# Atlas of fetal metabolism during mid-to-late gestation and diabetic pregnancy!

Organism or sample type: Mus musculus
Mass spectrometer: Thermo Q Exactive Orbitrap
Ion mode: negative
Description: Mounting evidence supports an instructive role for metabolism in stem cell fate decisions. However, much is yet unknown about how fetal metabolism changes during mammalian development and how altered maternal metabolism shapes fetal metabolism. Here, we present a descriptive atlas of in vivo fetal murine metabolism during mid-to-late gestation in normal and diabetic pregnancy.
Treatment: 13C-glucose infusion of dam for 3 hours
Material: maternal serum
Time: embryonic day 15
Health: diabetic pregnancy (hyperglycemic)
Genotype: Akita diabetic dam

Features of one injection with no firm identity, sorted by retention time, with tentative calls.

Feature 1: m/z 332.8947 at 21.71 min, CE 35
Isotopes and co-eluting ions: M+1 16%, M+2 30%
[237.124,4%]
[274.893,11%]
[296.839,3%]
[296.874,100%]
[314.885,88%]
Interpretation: Likely inorganic or metal-containing ion.

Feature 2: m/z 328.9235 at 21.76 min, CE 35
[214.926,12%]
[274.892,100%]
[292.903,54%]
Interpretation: Likely inorganic or metal-containing ion.

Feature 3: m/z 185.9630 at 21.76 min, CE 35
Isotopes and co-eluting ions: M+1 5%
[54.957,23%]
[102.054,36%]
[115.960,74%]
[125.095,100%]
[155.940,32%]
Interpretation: Likely inorganic or metal-containing ion. A better scan would help confirm this.

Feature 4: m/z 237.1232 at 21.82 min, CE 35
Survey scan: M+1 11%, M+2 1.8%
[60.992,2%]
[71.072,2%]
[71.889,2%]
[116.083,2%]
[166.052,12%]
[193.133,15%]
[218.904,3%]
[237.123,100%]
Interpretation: Tentative composition C12H17N2O3-. A better scan would help confirm this.

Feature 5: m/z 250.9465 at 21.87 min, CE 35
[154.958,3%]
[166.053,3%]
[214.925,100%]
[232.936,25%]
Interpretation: Likely inorganic or metal-containing ion.

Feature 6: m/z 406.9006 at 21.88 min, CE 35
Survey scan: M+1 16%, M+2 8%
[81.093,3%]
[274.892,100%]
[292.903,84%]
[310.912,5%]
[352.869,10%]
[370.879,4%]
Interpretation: Likely inorganic or metal-containing ion.

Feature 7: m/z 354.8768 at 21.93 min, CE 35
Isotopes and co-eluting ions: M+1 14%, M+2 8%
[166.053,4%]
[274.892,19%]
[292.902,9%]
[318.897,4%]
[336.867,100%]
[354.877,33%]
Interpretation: Likely inorganic or metal-containing ion.

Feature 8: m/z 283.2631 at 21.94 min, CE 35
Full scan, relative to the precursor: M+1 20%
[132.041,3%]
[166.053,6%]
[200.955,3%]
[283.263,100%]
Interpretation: Ion formula C18H35O2-; adduct and structure open.

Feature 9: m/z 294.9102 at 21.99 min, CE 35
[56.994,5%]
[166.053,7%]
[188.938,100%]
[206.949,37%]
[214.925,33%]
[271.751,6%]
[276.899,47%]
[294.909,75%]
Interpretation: Likely inorganic or metal-containing ion.

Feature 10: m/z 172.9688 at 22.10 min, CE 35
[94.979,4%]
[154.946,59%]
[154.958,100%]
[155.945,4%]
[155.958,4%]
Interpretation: Likely inorganic or metal-containing ion.

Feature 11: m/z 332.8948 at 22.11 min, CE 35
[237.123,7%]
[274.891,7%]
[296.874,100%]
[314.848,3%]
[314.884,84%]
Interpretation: Likely inorganic or metal-containing ion.

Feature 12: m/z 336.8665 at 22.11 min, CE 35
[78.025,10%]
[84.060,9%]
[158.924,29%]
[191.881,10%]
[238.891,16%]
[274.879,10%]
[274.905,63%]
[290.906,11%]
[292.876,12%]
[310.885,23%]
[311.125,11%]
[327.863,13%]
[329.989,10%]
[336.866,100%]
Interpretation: Likely inorganic or metal-containing ion.

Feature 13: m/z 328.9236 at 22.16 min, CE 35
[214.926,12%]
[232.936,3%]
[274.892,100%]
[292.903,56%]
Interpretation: Likely inorganic or metal-containing ion.

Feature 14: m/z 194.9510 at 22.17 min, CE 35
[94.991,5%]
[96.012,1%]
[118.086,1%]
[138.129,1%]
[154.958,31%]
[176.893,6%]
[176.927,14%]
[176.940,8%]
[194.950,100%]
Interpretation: Likely inorganic or metal-containing ion.

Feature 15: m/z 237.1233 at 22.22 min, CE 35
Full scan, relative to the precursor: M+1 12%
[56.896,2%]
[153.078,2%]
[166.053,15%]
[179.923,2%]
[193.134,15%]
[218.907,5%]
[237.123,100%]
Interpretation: Tentative composition C12H17N2O3-. A better scan would help confirm this.
